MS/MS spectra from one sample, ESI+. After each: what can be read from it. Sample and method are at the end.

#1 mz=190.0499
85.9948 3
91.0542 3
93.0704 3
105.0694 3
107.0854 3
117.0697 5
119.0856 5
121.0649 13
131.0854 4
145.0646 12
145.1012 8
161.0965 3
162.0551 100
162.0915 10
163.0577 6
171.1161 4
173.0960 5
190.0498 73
Losses from the precursor: CO to 162.0551. Ion C10H8NO3+, likely [M+H]+ of C10H7NO3; structure open. This scan alone may not settle the call. Elutes at 3.1 min.
Ranked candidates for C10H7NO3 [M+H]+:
  Kynurenic acid, O=C(O)c1cc(=O)c2ccccc2[nH]1, p=0.32
  8-hydroxy-2-quinolinecarboxylic acid, O=C(O)c1ccc2cccc(O)c2n1, p=0.05
  oxepino[4,5-b]pyridine-3-carboxylic acid, O=C(O)c1cnc2c(c1)C=COC=C2, p=0.03
  something else, p=0.60

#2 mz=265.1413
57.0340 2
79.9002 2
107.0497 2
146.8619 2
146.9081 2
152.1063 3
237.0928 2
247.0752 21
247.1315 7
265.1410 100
Losses from the precursor: H2O to 247.1315. Low-mass fragments fit 57.0340 C3H5O+. Elutes at 3.1 min.

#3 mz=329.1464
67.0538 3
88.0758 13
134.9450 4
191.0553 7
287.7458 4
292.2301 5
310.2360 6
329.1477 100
Ion C16H22N2NaO4+, likely [M+Na]+ of C16H22N2O4; structure open. This scan alone may not settle the call. Elutes at 3.1 min.
Ranked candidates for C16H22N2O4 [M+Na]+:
  inproquone, CCCOC1=C(N2CC2)C(=O)C(OCCC)=C(N2CC2)C1=O, p=0.17
  something else, p=0.83

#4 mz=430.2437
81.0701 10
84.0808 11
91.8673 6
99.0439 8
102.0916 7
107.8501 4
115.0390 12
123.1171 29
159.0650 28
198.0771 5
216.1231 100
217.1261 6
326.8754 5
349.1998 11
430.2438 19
Fragment formulas: 216.1231 C10H18NO4+, 159.0650 C7H11O4+, 123.1171 C9H15+, 115.0390 C5H7O3+. Likely COC(=O)CCC(=O)OCCN1C(C)(C)CC(OC(=O)CCC(=O)OC)CC1(C)C (C21H35NO8, [M+H]+). Likely class: Carboxylic acids and derivatives. Elutes at 3.1 min.
Ranked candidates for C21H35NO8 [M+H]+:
  COC(=O)CCC(=O)OCCN1C(C)(C)CC(OC(=O)CCC(=O)OC)CC1(C)C, p=0.77
  something else, p=0.23

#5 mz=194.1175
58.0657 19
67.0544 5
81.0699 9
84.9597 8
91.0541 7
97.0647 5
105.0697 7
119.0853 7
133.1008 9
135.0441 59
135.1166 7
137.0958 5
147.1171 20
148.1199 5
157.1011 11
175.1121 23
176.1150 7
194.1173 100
Losses from the precursor: C3H9N to 135.0441, C2H5NO2 to 119.0853. Fragments: 135.0441 C8H7O2+, 58.0657 C3H8N+. Ion C11H16NO2+, likely [M]+ of C11H16NO2; structure open. Elutes at 3.1 min.
Ranked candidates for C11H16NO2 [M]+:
  (4-carboxyphenyl)methyl-trimethylazanium, C[N+](C)(C)Cc1ccc(C(=O)O)cc1, p=0.44
  (3-carboxyphenyl)methyl-trimethylazanium, C[N+](C)(C)Cc1cccc(C(=O)O)c1, p=0.15
  something else, p=0.41

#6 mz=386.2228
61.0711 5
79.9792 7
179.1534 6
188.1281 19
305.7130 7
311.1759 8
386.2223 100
Ion formula probably C25H28N3O+. This scan alone may not settle the call. Elutes at 3.1 min.

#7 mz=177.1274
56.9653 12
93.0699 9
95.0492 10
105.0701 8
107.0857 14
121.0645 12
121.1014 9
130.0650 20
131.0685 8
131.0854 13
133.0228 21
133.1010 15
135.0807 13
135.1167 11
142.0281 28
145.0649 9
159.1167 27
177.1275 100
Losses from the precursor: H2O to 159.1167, C3H6 to 135.0807, C2H6O to 131.0854, C4H8 to 121.0645. Fragment formulas: 159.1167 C12H15+, 135.0807 C9H11O+, 133.1010 C10H13+, 131.0854 C10H11+, 121.0645 C8H9O+, 107.0857 C8H11+. The ion is C12H17O+. Elutes at 3.2 min.

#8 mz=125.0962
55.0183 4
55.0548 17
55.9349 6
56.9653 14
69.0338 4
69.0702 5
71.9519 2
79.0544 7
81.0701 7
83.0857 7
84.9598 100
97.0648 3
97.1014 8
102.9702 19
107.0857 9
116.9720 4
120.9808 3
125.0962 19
Assigned ions: 107.0857 C8H11+, 55.0548 C4H7+. Ion C8H13O+, likely [M+H]+ of C8H12O; structure open. Some main peaks are unassigned, so the spectrum may be mixed. Elutes at 3.2 min.

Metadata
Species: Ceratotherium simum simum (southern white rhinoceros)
Instrument: Q Exactive
Material: feces
Sex: female
Extract: methanol-water (1:1)
Setting: zoo
Method: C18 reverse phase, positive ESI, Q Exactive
Health: healthy
Latitude and longitude as deposited: 32.88 N, 117.23 W
Data set: SD Zoo - Rhino fecal samples 2019
